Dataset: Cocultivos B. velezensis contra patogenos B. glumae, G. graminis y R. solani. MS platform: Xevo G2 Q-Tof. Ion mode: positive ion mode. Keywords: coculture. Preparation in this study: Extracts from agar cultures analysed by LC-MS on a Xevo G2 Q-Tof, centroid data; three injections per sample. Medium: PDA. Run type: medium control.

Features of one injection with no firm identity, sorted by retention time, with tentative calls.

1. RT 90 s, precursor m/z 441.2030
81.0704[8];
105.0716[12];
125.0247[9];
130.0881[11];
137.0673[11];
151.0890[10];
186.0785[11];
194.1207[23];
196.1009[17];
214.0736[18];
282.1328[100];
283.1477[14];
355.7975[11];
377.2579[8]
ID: Low-mass fragments fit 125.0247 C6H5O3+, 81.0704 C6H9+.

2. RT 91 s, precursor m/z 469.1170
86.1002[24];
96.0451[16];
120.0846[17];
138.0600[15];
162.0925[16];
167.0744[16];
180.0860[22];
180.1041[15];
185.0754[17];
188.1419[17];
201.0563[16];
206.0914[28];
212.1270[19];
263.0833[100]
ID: Low-mass fragments fit 96.0451 C5H6NO+.

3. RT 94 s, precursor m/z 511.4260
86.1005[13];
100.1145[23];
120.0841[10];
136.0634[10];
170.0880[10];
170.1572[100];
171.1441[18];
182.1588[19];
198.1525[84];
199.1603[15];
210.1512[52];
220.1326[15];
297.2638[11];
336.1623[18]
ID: Unassigned.
